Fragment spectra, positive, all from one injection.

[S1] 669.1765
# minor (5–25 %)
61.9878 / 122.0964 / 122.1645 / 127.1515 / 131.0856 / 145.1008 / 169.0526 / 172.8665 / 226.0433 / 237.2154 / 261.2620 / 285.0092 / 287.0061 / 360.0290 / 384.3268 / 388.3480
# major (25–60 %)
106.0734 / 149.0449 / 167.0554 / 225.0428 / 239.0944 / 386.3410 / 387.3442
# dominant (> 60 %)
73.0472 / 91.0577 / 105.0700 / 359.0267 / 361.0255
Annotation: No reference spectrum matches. Formula: undetermined. Fragments with one fitting formula: 149.0449 C5H9O5+, 131.0856 C10H11+, 122.0964 C8H12N+, 105.0700 C8H9+. Observed at 12.3 min. Collision energy 30.

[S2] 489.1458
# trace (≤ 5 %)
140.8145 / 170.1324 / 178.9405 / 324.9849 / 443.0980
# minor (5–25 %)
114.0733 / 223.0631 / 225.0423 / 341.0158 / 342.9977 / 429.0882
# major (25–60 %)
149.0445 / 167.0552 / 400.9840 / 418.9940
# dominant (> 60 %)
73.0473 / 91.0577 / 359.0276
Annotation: Reads as siloxane background ion. Confidence 0.95. Observed at 12.3 min. Collision energy 30.

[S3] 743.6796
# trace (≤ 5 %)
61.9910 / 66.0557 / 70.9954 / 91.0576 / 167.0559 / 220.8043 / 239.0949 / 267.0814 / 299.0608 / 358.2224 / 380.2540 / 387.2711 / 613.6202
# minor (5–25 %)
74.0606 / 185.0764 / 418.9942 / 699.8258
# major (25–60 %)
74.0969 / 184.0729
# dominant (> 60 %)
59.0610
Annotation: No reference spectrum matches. Formula: undetermined. Fragments with one fitting formula: 74.0969 C4H12N+, 74.0606 C3H8NO+. Observed at 12.3 min. Collision energy 30.

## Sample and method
MS platform: Thermo Q Exactive HF-X Orbitrap
Run type: pooled QC
Method: reversed phase C30, polarity switching
Run details: chromatography: Reversed phase; Thermo Accucore C30 (150 x 2.1 mm, 2.6 µm); material: Blood (plasma); sample source: Plasma VLDL Fraction; sec fraction: QC Pool
Title: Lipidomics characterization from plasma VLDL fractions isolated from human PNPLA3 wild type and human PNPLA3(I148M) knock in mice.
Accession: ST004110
